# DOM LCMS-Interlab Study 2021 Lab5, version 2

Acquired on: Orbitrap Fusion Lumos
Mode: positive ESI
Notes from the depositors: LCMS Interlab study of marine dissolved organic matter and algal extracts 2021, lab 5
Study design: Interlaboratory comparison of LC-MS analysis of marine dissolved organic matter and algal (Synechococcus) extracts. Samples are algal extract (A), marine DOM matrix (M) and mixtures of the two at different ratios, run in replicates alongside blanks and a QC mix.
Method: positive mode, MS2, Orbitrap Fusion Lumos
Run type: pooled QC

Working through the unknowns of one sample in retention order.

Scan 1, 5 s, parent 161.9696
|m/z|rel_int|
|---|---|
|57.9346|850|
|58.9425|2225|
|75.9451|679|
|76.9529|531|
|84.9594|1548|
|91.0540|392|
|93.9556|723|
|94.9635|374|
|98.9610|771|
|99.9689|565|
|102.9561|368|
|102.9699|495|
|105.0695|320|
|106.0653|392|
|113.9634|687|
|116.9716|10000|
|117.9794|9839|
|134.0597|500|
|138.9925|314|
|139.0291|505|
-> Likely inorganic or metal-containing ion. Confidence 0.80.

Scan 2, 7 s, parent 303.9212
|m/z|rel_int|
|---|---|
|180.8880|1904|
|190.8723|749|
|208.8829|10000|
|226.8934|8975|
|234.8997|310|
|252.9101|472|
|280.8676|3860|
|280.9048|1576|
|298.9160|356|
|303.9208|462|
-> Likely inorganic or metal-containing ion. Confidence 0.80.

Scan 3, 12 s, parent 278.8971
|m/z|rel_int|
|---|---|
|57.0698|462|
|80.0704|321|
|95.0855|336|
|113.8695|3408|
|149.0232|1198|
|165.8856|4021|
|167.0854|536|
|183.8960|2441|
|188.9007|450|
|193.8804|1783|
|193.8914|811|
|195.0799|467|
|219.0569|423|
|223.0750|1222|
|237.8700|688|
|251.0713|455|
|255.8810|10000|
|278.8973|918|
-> Likely inorganic or metal-containing ion. Confidence 0.80.

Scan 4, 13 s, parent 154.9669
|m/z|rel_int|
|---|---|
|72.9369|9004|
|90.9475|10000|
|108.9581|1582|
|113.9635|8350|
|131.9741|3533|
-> Likely inorganic or metal-containing ion. Confidence 0.80.

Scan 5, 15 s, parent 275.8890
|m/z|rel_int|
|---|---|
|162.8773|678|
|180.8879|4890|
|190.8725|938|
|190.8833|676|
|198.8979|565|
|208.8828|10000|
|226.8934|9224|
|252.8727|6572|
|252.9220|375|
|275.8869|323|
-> Likely inorganic or metal-containing ion. Confidence 0.80.

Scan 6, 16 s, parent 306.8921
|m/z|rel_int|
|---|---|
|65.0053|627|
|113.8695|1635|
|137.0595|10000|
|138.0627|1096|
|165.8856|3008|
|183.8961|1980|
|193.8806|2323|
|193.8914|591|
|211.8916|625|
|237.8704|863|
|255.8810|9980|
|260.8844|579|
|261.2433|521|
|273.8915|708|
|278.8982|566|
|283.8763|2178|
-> Likely inorganic or metal-containing ion. Confidence 0.80.

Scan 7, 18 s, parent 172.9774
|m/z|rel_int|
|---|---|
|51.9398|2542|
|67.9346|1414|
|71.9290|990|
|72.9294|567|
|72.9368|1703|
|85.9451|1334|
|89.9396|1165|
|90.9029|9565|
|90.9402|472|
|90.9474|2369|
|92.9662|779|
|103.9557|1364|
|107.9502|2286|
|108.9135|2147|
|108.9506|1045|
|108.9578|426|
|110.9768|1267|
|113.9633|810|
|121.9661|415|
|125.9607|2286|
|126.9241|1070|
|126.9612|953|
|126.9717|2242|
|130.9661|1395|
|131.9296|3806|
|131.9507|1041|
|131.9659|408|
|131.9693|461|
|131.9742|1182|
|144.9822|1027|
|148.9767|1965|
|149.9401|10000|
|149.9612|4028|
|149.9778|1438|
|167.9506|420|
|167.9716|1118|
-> Likely inorganic or metal-containing ion. Confidence 0.80.

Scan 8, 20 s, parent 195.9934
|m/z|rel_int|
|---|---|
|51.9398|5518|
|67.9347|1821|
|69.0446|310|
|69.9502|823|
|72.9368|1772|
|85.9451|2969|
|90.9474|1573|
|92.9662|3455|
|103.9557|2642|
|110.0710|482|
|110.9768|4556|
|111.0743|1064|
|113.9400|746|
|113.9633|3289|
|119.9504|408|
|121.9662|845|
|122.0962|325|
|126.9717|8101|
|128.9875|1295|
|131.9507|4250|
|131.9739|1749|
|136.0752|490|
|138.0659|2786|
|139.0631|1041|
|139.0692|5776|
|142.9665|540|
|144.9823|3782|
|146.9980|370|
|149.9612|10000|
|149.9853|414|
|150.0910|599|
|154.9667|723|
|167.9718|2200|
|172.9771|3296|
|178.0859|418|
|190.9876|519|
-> Likely inorganic or metal-containing ion. Confidence 0.80.

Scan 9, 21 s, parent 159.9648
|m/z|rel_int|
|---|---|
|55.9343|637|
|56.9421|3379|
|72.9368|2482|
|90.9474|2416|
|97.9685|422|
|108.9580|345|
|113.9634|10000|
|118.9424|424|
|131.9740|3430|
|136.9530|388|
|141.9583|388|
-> Likely inorganic or metal-containing ion. Confidence 0.80.

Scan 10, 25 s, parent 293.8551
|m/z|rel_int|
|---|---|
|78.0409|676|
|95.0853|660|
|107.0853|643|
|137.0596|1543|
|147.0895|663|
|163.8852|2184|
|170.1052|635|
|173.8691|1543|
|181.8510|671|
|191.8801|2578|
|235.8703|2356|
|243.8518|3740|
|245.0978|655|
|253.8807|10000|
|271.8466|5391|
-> Likely inorganic or metal-containing ion. Confidence 0.80.

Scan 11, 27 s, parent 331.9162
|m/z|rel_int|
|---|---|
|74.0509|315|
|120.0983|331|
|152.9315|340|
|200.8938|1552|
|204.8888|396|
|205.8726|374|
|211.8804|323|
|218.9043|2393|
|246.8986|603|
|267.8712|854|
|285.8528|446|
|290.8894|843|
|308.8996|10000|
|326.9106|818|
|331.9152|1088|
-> Likely inorganic or metal-containing ion. Confidence 0.80.

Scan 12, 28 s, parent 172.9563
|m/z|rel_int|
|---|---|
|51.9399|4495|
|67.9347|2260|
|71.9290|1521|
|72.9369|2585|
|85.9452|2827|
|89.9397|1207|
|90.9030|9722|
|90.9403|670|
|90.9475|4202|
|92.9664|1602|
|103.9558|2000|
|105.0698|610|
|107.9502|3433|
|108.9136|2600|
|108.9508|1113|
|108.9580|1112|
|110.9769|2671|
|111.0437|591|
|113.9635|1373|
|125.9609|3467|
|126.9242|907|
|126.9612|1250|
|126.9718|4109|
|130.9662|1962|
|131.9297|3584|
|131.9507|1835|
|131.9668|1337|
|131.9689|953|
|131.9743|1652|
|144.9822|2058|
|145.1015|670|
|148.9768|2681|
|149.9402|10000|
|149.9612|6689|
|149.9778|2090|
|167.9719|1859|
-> Likely inorganic or metal-containing ion. Confidence 0.80.

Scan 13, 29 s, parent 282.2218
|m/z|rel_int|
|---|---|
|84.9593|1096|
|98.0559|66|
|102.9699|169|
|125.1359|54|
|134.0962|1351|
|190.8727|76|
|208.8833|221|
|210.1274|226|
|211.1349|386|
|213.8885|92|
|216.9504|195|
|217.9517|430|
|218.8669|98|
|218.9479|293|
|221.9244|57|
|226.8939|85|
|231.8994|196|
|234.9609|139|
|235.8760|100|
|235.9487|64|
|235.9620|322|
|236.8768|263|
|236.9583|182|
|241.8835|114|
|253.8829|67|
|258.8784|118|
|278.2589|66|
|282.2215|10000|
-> Tentative composition C20H28N+.

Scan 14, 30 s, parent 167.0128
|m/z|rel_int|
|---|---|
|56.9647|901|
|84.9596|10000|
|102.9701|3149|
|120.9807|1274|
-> Likely inorganic or metal-containing ion. Confidence 0.80.

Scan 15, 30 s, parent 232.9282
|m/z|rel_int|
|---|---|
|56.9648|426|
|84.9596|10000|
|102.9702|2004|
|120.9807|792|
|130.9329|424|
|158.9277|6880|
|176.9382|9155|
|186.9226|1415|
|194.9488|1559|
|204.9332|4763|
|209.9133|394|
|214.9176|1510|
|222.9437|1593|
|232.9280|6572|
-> Likely inorganic or metal-containing ion. Confidence 0.80.

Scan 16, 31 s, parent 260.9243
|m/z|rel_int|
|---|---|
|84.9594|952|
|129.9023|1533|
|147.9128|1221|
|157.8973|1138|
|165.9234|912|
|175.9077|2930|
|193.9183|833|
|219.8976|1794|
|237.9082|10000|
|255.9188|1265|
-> Likely inorganic or metal-containing ion. Confidence 0.80.
